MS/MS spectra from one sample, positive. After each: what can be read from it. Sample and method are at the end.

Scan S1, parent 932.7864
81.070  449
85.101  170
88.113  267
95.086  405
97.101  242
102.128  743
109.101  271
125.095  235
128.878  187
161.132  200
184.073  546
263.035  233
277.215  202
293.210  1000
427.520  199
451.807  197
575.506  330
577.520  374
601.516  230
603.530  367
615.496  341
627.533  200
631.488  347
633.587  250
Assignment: By mass alone: 109.101 C8H13+, 102.128 C6H16N+, 97.101 C7H13+, 95.086 C7H11+, 88.113 C5H14N+, 85.101 C6H13+, 81.070 C6H9+. RT 1282 s. Collision energy 25.

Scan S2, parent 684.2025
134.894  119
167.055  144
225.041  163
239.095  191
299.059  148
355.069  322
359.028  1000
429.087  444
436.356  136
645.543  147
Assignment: Likely siloxane background ion. (p = 0.95). RT 1324 s. Collision energy 25.

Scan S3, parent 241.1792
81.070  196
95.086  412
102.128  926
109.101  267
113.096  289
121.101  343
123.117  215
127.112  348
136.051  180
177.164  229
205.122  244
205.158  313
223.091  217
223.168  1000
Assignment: The ion is C14H25O3+. (p = 0.99) The spectrum may be mixed. RT 1310 s. Collision energy 25.
Peak formulas, by exact mass: 81.070 C6H9+; 95.086 C7H11+; 109.101 C8H13+; 113.096 C7H13O+; 121.101 C9H13+; 123.117 C9H15+; 127.112 C8H15O+; 177.164 C13H21+; 205.158 C14H21O+

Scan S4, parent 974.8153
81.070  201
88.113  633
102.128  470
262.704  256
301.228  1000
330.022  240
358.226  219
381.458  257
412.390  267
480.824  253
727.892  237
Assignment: Tentative composition C63H108NO6+. RT 1330 s. Collision energy 25.

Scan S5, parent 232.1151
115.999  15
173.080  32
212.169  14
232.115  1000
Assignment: Tentative composition C8H19NNaO5+. This ion alone may not settle the call. RT 1307 s. Collision energy 25.

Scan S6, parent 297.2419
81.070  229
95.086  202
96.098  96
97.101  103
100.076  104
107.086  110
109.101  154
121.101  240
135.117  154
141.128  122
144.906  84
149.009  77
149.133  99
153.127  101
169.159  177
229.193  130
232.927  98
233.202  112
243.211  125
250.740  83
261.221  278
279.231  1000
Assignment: The ion is C18H33O3+. (p = 1.00). RT 1317 s. Collision energy 25.
Peak formulas, by exact mass: 81.070 C6H9+; 95.086 C7H11+; 97.101 C7H13+; 107.086 C8H11+; 109.101 C8H13+; 121.101 C9H13+; 135.117 C10H15+; 141.128 C9H17O+; 149.133 C11H17+; 153.127 C10H17O+; 169.159 C11H21O+; 243.211 C18H27+; 261.221 C18H29O+

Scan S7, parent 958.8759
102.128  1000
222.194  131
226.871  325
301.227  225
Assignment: Tentative composition C61H116NO6+. (p = 0.75). RT 1314 s. Collision energy 25.

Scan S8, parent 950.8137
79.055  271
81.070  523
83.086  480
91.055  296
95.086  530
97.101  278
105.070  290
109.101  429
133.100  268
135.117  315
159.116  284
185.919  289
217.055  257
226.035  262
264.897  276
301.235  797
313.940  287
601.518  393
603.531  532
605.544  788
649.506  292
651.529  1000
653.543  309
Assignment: The ion is C61H108NO6+. RT 1304 s. Collision energy 25.

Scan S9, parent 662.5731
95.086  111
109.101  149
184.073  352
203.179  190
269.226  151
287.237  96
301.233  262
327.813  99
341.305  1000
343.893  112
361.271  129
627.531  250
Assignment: By mass alone: 109.101 C8H13+, 95.086 C7H11+. RT 1285 s. Collision energy 25.

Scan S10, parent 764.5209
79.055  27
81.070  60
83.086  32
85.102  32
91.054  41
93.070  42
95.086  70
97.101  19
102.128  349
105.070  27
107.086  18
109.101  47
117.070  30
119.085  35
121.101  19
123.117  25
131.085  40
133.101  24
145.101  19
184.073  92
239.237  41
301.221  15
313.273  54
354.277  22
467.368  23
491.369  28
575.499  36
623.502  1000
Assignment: The ion is C43H75NO8P+. RT 1266 s. Collision energy 25.

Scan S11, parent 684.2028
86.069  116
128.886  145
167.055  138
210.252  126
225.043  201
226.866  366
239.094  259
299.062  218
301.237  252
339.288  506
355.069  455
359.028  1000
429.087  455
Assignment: Likely siloxane background ion. (p = 0.95). RT 1285 s. Collision energy 25.

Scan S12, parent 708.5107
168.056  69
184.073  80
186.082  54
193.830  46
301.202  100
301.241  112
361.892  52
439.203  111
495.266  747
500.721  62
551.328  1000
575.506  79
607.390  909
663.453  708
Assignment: Precursor loses C2H7N to 663.453. By mass alone: 168.056 C10H6N3+. RT 1329 s. Collision energy 25.

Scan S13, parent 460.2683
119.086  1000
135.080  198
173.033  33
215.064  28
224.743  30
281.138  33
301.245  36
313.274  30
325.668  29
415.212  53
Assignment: By mass alone: 135.080 C9H11O+, 119.086 C9H11+. RT 1282 s. Collision energy 25.

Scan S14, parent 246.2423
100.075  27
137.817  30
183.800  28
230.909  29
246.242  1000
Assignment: Tentative composition C14H32NO2+. RT 1300 s. Collision energy 25.

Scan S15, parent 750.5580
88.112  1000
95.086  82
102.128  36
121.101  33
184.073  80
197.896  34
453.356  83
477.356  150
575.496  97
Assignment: By mass alone: 95.086 C7H11+, 88.112 C5H14N+. RT 1280 s. Collision energy 25.

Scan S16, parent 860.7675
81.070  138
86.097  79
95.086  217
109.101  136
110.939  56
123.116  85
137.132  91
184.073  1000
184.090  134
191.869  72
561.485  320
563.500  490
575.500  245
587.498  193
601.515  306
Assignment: By mass alone: 137.132 C10H17+, 109.101 C8H13+, 95.086 C7H11+, 86.097 C5H12N+, 81.070 C6H9+. RT 1266 s. Collision energy 25.

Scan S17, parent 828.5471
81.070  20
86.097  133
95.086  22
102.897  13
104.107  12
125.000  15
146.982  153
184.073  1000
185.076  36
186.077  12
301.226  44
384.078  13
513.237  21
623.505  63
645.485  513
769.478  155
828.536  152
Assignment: Tentative composition C46H80NNaO8P+. Likely class: Glycerophospholipids. (p = 0.63). RT 1264 s. Collision energy 25.
Peak formulas, by exact mass: 86.097 C5H12N+; 146.982 C2H5NaO4P+; 769.478 C43H71NaO8P+

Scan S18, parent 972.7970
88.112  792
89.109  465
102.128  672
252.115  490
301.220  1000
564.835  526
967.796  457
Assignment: Tentative composition C61H107NNaO6+. This ion alone may not settle the call. RT 1342 s. Collision energy 25.

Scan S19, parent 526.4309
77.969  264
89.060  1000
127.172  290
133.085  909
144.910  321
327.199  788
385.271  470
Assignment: Tentative composition C27H60NO8+. This spectrum alone may not be enough to confirm it. RT 1331 s. Collision energy 25.

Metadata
Instrument: Thermo Q Exactive Plus Orbitrap
Method: positive mode, reversed phase C18
Run type: pooled QC
Sample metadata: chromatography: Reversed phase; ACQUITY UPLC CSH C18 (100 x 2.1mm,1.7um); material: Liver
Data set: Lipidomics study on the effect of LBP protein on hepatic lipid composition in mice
